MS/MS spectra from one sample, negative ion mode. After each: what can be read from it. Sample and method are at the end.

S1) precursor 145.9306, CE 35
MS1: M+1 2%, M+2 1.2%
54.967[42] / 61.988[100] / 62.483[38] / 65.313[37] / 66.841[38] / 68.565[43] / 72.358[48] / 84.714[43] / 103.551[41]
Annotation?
Likely inorganic or metal-containing ion. A better scan would help confirm this. Observed at 1.3 min.

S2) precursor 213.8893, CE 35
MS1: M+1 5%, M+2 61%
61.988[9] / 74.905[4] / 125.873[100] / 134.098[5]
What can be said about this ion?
Likely inorganic or metal-containing ion. Observed at 1.3 min.

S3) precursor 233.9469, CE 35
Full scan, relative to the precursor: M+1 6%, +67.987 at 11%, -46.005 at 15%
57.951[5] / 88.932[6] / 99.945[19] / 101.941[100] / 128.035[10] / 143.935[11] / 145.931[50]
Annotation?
Likely inorganic or metal-containing ion. Observed at 1.3 min.

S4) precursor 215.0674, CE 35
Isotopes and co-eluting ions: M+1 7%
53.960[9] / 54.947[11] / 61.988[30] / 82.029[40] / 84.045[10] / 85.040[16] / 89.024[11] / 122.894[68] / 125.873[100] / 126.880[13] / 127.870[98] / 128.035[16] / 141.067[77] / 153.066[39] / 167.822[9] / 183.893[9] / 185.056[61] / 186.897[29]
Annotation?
Composition C8H11N2O5-; not identified further. Much of the strong signal is not assigned to this ion. Observed at 1.3 min.

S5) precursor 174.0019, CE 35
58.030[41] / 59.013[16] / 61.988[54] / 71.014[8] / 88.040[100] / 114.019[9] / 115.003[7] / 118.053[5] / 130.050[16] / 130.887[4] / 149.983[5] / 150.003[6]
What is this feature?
Unassigned. The spectrum may be mixed. Observed at 1.3 min.

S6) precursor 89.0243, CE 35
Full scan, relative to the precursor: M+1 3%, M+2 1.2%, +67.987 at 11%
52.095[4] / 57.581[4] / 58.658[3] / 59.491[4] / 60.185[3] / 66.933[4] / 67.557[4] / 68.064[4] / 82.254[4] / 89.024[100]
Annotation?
Tentative composition C3H5O3-. A better scan would help confirm this. Observed at 1.3 min.

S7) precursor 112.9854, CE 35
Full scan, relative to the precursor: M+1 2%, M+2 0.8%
58.534[2] / 68.995[100] [CF3-] / 84.990[2] / 90.637[3] / 104.498[2]
What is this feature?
Likely Trifluoroacetic acid, O=C(O)C(F)(F)F (C2HF3O2, [M-H]-). Class: Carboxylic acids and derivatives. Observed at 1.3 min.
Ranked candidates for C2HF3O2 [M-H]-: Trifluoroacetic acid, O=C(O)C(F)(F)F, p=0.81; not listed, p=0.19

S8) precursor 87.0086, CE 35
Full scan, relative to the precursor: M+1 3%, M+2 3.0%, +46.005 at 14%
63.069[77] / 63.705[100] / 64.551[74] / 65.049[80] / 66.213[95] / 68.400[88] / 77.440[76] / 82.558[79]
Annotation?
Tentative composition C3H3O3-. Another ion of the same compound would help confirm this. Much of the strong signal is not assigned to this ion. Observed at 1.3 min.

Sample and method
Source: Vibrio cholerae
Acquired on: Thermo Fusion Orbitrap
Study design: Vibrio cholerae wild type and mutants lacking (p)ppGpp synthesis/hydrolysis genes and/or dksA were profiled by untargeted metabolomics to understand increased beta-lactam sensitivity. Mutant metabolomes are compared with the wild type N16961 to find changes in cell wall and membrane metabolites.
Strain: N16961 background
Material: bacterial cells
Method: rp neg
Run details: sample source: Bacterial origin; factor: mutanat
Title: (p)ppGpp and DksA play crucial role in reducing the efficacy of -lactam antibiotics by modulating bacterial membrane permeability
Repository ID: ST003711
